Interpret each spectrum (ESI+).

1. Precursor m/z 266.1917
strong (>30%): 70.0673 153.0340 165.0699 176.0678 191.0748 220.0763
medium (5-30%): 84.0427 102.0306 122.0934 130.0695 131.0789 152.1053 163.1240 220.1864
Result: Losses from the precursor: CH2O2 to 220.1864. RT = 13.8 min

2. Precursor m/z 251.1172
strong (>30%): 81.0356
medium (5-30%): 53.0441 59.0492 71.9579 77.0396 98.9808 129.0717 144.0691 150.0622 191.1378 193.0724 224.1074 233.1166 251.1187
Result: Losses from the precursor: HCN to 224.1074. Small ions: 77.0396 C6H5+, 59.0492 C3H7O+. RT = 13.8 min

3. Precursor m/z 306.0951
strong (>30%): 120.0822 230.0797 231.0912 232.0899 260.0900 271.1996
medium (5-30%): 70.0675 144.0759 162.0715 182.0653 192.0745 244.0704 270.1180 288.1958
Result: Losses from the precursor: HCl to 270.1180, CH2O2 to 260.0900. Small ions: 144.0759 C5H10N3O2+. RT = 13.8 min

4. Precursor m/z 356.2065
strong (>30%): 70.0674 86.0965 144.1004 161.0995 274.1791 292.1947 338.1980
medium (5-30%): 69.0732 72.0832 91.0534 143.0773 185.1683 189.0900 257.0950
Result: Best ion formula, uncertain: C18H30NO6+. RT = 13.8 min

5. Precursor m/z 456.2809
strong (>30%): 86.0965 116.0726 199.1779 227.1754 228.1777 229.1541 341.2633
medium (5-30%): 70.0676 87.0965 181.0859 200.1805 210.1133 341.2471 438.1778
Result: Best ion formula, uncertain: C21H38N5O6+. The call may need more than this one scan. RT = 13.8 min

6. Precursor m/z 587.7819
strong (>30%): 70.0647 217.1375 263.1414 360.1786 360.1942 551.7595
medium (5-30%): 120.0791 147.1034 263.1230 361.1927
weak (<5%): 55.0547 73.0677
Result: Losses from the precursor: 2 H2O to 551.7595. Small ions: 70.0647 C4H8N+. Possible markers: 70.0647 (proline immonium). RT = 13.8 min

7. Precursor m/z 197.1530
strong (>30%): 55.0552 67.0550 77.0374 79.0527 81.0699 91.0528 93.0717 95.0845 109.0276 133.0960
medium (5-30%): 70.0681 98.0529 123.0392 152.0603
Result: Best ion formula, uncertain: C12H21O2+. The call may need more than this one scan. RT = 13.8 min

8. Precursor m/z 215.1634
strong (>30%): 67.0552 [C5H7+] 77.0401 79.0562 81.0697 [C6H9+] 91.0549 [C7H7+] 95.0847 [C7H11+] 117.0710 [C9H9+ loss of C3H14O3] 119.0909 133.1000 [C10H13+ loss of C2H10O3] 161.1298
medium (5-30%): 55.0589 93.0703 [C7H9+] 111.0897 137.1367
Result: Best ion formula, uncertain: C12H23O3+. The call may need more than this one scan. (p = 0.73). RT = 13.8 min

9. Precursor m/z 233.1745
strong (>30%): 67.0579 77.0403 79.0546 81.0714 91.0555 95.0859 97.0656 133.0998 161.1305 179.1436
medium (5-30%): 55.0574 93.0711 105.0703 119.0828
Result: Best ion formula, uncertain: C12H25O4+. The call may need more than this one scan. RT = 13.8 min

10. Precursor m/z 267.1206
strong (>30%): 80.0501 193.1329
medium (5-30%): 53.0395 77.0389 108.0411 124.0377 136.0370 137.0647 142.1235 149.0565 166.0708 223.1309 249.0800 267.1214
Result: Ion formula C12H20NaO5+; adduct and structure open. This ion alone may not settle the call. Some main peaks are unassigned, so the spectrum may be mixed. RT = 13.8 min

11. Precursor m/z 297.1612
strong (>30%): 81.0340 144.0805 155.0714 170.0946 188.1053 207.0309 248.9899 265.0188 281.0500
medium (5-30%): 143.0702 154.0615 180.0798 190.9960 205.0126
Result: Small ions: 144.0805 C10H10N+. RT = 13.8 min

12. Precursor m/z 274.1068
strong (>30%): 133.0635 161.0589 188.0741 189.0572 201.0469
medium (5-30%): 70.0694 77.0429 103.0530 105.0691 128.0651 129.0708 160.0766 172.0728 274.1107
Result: Best ion formula, uncertain: C15H16NO4+. RT = 13.9 min

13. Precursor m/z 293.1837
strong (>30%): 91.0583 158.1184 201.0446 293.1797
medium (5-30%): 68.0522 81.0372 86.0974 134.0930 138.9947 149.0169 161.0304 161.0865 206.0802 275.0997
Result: Small ions: 158.1184 C8H16NO2+, 86.0974 C5H12N+. Possible markers: 86.0974 (leucine or isoleucine immonium). RT = 13.9 min

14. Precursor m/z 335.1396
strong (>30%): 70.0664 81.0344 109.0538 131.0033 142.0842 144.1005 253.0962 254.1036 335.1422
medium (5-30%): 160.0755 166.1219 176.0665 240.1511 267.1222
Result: Small ions: 81.0344 C5H5O+. RT = 13.9 min

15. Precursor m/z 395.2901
strong (>30%): 201.0859 [C8H13N2O4+] 260.1727 261.1817 [C12H25N2O4+] 342.2401 359.2528 360.2531 [C22H34NO3+ loss of H2O + NH3] 377.2820 [C22H37N2O3+ loss of H2O] 395.2917 [C22H39N2O4+ (precursor)]
medium (5-30%): 163.0682 175.0705 [C6H11N2O4+] 189.0916 [C12H13O2+] 288.1956 289.1867 377.1764
Result: Best ion formula, uncertain: C22H39N2O4+. (p = 0.81). RT = 13.9 min

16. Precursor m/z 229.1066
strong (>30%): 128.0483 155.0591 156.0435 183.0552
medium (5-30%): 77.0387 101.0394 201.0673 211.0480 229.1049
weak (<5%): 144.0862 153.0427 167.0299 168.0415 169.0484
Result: Small ions: 101.0394 C8H5+, 77.0387 C6H5+. RT = 13.9 min

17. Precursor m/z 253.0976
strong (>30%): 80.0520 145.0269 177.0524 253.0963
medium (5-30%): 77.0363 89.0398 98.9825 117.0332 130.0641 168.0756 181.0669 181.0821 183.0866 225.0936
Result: Small ions: 89.0398 C7H5+. RT = 13.9 min

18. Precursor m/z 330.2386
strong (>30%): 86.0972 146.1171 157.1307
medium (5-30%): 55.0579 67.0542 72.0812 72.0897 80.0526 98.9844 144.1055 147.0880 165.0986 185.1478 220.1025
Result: Small ions: 86.0972 C5H12N+, 72.0812 C4H10N+, 67.0542 C5H7+. Possible markers: 86.0972 (leucine or isoleucine immonium). RT = 13.9 min

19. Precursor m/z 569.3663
strong (>30%): 199.1809 [C11H23N2O+] 227.1709 229.1550 [C11H21N2O3+] 309.1402 341.2179 [C16H29N4O4+] 343.1974 [C15H27N4O5+]
medium (5-30%): 70.0659 [C4H8N+] 86.0966 [C5H12N+] 267.1357 296.1439 325.1981 410.2397 [C19H32N5O5+] 551.1867 551.2123
Result: Best ion formula, uncertain: C27H49N6O7+. (p = 0.58). RT = 13.9 min

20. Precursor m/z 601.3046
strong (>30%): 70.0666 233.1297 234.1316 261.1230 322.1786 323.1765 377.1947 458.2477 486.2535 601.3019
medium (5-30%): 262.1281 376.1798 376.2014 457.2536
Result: Likely formula C30H41N5O8 ([M+H]+, ion C30H42N5O8+). Likely class: Polypeptides. The selected precursor is its M+1 isotope peak. (p = 0.85). RT = 13.9 min

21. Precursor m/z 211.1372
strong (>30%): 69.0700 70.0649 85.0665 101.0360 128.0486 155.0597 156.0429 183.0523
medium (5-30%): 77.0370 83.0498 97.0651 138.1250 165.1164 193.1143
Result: Unassigned. RT = 13.9 min

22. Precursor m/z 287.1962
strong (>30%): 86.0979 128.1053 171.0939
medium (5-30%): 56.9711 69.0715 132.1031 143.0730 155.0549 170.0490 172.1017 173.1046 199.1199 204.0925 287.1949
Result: Best ion formula, uncertain: C14H27N2O4+. This ion alone may not settle the call. RT = 13.9 min

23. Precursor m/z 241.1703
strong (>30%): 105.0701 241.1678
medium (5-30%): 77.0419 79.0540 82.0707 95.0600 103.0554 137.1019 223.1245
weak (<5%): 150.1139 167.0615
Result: Small ions: 105.0701 C8H9+, 103.0554 C8H7+, 95.0600 C5H7N2+, 79.0540 C6H7+. RT = 13.9 min

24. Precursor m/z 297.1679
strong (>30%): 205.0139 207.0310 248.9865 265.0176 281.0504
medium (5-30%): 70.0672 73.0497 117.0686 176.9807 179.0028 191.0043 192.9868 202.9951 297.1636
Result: Likely siloxane background ion. (p = 0.95). RT = 13.9 min

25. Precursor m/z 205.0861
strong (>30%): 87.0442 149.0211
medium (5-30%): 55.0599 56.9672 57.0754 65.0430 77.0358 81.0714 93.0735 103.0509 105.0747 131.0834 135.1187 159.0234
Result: Best ion formula, uncertain: C12H13O3+. The call may need more than this one scan. Some main peaks are unassigned, so the spectrum may be mixed. RT = 14.0 min

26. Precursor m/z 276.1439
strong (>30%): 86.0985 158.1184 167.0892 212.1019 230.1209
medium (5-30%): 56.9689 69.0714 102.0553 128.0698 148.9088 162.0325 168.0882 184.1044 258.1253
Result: Small ions: 158.1184 C8H16NO2+, 102.0553 C4H8NO2+. RT = 14.0 min

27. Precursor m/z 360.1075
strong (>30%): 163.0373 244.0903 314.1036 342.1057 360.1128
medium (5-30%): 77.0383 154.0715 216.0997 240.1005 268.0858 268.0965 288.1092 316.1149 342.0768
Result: Losses from the precursor: CH2O2 to 314.1036. Small ions: 77.0383 C6H5+. RT = 14.0 min

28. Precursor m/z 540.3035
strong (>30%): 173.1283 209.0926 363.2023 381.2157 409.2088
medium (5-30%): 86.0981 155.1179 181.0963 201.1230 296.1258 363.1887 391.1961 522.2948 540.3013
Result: Not annotated. RT = 14.0 min

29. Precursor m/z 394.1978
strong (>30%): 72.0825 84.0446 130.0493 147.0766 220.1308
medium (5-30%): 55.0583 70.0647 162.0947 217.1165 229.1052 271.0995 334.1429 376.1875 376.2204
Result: Losses from the precursor: H2O to 376.1875. Small ions: 84.0446 C4H6NO+, 70.0647 C4H8N+. Possible markers: 84.0446 (glutamate or glutamine fragment). RT = 14.0 min

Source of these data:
Source given for the study: vinegar
Acquired on: Agilent 5977B,  TripleTOF5600
Material: commercial vinegar
Study: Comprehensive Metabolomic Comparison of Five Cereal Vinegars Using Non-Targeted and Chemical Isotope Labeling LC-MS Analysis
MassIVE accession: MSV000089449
